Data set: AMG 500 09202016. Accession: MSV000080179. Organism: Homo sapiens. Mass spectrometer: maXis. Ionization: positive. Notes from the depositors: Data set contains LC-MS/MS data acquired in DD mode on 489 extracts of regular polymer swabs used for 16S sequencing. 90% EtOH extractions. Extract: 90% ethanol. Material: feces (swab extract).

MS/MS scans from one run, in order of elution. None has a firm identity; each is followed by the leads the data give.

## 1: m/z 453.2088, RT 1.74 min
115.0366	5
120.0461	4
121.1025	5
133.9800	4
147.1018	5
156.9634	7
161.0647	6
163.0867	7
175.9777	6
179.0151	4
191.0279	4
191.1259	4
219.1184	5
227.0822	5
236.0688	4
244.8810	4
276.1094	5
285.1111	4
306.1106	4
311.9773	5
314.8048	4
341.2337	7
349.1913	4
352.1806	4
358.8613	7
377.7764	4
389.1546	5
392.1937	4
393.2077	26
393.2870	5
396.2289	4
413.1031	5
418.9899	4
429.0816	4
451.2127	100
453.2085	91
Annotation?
Tentative composition C18H38KO10+. Another ion of the same compound would help confirm this.

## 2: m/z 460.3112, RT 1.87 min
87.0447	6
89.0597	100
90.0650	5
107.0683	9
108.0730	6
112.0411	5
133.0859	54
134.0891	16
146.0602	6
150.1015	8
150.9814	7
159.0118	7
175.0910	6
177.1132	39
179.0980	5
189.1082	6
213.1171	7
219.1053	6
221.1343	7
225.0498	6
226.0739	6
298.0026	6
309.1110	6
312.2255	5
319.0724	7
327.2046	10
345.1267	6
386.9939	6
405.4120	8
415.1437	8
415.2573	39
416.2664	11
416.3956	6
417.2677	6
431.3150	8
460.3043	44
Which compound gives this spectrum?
Tentative composition C20H46NO10+. This spectrum alone may not be enough to confirm it.
Annotated peaks: m/z 87.0447 C4H7O2+; m/z 89.0597 C4H9O2+; m/z 133.0859 C6H13O3+

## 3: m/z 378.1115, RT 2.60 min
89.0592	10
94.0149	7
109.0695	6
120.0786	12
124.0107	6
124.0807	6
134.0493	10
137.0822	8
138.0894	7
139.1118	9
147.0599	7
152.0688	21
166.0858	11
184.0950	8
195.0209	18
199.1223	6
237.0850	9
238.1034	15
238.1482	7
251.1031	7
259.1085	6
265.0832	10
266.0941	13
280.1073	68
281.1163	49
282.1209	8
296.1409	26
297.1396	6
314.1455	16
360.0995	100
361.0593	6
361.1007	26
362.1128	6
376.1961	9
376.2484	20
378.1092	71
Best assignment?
Tentative composition C17H20N3O5S+.
Annotated peaks: m/z 139.1118 C9H15O+; m/z 166.0858 C9H12NO2+; m/z 195.0209 C8H7N2O2S+; m/z 199.1223 C13H15N2+; m/z 237.0850 C11H13N2O4+; m/z 251.1031 C12H15N2O4+; m/z 259.1085 C14H15N2O3+; m/z 266.0941 C12H16N3O2S+; m/z 280.1073 C16H14N3O2+ loss of CH6O3S; m/z 281.1163 C16H15N3O2+•; m/z 360.0995 C17H18N3O4S+ loss of H2O; m/z 378.1092 C17H20N3O5S+ (precursor)
Candidates for C17H19N3O5S [M+H]+, with the chance of each: COc1ccc2nc(S(=O)(=O)Cc3ncc(CO)c(OC)c3C)[nH]c2c1 48%; something else 52%

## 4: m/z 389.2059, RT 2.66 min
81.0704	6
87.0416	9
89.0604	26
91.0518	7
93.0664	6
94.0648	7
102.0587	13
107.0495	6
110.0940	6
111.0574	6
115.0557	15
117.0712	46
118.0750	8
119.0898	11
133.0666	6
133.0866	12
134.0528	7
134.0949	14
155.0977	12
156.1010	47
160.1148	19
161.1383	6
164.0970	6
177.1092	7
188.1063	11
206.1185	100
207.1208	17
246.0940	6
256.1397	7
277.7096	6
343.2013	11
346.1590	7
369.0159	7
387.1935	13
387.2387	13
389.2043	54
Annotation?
The ion is C21H29N2O5+. A better scan would help confirm this.

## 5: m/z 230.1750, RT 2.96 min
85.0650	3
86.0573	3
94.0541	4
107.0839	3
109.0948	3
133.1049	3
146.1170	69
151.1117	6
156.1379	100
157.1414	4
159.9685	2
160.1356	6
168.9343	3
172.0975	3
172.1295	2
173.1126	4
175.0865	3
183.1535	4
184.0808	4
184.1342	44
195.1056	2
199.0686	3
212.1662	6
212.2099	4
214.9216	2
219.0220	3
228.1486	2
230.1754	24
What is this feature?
Likely formula C12H23NO3 ([M+H]+, ion C12H24NO3+). Class: Carboxylic acids and derivatives. A better scan would help confirm this.
Annotated peaks: m/z 146.1170 C7H16NO2+ loss of C5H8O; m/z 151.1117 C10H15O+ loss of C2H9NO2; m/z 156.1379 C9H18NO+ loss of C3H6O2; m/z 230.1754 C12H24NO3+ (precursor)

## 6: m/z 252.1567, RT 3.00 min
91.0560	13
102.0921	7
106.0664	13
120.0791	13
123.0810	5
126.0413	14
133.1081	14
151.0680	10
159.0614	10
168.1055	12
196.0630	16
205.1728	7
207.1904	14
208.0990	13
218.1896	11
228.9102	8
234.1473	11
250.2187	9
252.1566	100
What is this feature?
The ion is C12H23NNaO3+. Another ion of the same compound would help confirm this.

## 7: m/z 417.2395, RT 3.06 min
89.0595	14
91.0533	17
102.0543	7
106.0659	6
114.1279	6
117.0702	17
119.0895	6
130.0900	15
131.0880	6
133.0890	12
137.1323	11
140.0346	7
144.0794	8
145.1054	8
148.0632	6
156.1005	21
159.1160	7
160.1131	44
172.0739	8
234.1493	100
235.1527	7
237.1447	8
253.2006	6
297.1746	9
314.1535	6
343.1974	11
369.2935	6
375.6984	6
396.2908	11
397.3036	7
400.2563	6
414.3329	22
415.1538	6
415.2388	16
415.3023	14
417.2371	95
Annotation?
[M+H]+ of C23H32N2O5; a weak lead is ramipril, CCOC(=O)C(CCc1ccccc1)NC(C)C(=O)N1C(C(=O)O)CC2CCCC21 or something close to it. Class: Carboxylic acids and derivatives.
Annotated peaks: m/z 91.0533 C7H7+; m/z 102.0543 C4H8NO2+; m/z 106.0659 C7H8N+; m/z 114.1279 C7H16N+; m/z 117.0702 C9H9+; m/z 133.0890 C9H11N+•; m/z 137.1323 C10H17+; m/z 140.0346 C6H6NO3+; m/z 144.0794 C10H10N+; m/z 156.1005 C8H14NO2+; m/z 159.1160 C12H15+; m/z 234.1493 C14H20NO2+; m/z 237.1447 C9H21N2O5+; m/z 314.1535 C22H20NO+; m/z 417.2371 C23H33N2O5+ (precursor)
Candidates for C23H32N2O5 [M+H]+, with the chance of each: ramipril, CCOC(=O)C(CCc1ccccc1)NC(C)C(=O)N1C(C(=O)O)CC2CCCC21 58%; Zabicipril, CCOC(=O)C(CCc1ccccc1)NC(C)C(=O)N1C2CCC(CC2)C1C(=O)O 28%; something else 14%

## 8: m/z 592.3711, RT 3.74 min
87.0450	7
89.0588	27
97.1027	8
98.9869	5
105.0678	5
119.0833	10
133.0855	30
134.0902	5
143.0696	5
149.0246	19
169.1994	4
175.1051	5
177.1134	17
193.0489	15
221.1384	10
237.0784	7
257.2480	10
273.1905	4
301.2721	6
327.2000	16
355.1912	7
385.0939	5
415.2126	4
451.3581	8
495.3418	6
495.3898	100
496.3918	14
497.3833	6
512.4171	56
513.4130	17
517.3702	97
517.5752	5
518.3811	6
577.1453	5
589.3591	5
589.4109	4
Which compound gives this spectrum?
Tentative composition C26H58NO11S+. Another ion of the same compound would help confirm this.
Annotated peaks: m/z 89.0588 C4H9O2+; m/z 133.0855 C6H13O3+; m/z 143.0696 C7H11O3+; m/z 177.1134 C11H15NO+•; m/z 193.0489 C10H9O4+; m/z 221.1384 C10H21O5+; m/z 237.0784 C9H17O5S+; m/z 257.2480 C16H33O2+; m/z 301.2721 C18H37O3+; m/z 327.2000 C14H31O8+; m/z 495.3898 C26H55O8+ loss of H3NO3S

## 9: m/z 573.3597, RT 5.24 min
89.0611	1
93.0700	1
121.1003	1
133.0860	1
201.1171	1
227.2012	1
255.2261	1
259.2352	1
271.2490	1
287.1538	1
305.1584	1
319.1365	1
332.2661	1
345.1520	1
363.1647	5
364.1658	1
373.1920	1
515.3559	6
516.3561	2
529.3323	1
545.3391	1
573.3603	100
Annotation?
Likely formula C28H54O10 ([M+Na]+, ion C28H54NaO10+).
Annotated peaks: m/z 93.0700 C7H9+; m/z 121.1003 C9H13+; m/z 133.0860 C6H13O3+; m/z 227.2012 C14H27O2+; m/z 345.1520 C14H26NaO8+; m/z 363.1647 C16H27O9+; m/z 529.3323 C26H50NaO9+ loss of C2H4O; m/z 573.3603 C28H54NaO10+ (precursor)
Candidates for C28H54O10 [M+Na]+, with the chance of each: CCCCCCCCCCCCCC(=O)OCCOCCOCCOCCOCCOCCOCC(=O)O (in silico) 22%; something else 78%

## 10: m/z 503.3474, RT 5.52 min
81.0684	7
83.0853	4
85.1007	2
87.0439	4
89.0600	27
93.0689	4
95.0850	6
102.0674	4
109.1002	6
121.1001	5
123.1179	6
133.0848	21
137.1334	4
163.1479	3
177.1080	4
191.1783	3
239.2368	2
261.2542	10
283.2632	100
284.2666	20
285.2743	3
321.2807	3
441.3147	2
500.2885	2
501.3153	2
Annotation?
Fragments with one fitting formula: 109.1002 C8H13+, 95.0850 C7H11+, 89.0600 C4H9O2+. No confident formula. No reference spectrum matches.

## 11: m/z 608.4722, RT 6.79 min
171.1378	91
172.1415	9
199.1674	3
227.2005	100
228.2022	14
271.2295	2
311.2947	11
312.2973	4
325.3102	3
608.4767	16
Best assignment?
Likely CCCCCCCCCCCC(=O)OCCOCCOCCOCCOCCOCCOC(=O)CCCCCCC or a close isomer (C32H62O9, [M+NH4]+). Class: Glycerolipids.
Annotated peaks: m/z 171.1378 C10H19O2+; m/z 227.2005 C14H27O2+; m/z 311.2947 C20H39O2+; m/z 608.4767 C32H66NO9+ (precursor)
Candidates for C32H62O9 [M+NH4]+, with the chance of each: CCCCCCCCCCCC(=O)OCCOCCOCCOCCOCCOCCOC(=O)CCCCCCC 75%; CCCCCCCCCCCC(=O)OCCOCCOCCOCCOCCOCCOC(=O)C(CC)CCCC 4%; something else 21%

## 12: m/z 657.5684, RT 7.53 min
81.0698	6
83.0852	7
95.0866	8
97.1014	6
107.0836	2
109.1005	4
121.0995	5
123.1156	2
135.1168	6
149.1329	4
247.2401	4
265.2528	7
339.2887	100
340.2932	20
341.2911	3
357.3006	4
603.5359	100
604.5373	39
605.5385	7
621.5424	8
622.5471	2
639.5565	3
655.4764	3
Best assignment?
Losses from the precursor: 3 H2O to 603.5359. Fragments with one fitting formula: 135.1168 C10H15+, 97.1014 C7H13+, 83.0852 C6H11+, 81.0698 C6H9+. No confident formula. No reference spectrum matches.

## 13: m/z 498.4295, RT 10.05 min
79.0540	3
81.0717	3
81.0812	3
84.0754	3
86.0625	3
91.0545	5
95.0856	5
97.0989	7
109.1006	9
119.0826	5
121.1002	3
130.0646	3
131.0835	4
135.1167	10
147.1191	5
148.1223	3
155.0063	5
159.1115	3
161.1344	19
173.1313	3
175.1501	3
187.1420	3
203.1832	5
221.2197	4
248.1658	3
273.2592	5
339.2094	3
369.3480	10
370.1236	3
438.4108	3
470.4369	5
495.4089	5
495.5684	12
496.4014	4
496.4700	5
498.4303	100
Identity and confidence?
The ion is C33H56NO2+.

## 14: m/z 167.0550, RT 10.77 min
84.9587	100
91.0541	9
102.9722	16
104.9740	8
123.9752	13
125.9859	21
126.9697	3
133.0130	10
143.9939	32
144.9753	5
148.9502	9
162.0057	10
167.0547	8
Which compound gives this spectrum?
Likely inorganic or metal-containing ion. A better scan would help confirm this.

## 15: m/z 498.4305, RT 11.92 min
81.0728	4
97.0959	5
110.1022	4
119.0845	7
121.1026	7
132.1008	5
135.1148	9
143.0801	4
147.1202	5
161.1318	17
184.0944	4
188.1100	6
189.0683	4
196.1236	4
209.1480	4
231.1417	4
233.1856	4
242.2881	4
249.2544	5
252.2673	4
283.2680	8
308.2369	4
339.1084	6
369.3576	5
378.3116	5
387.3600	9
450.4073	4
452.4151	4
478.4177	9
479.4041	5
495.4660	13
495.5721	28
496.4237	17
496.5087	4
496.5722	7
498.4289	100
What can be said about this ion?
Fragments with one fitting formula: 161.1318 C12H17+, 119.0845 C9H11+. No confident formula. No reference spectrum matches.
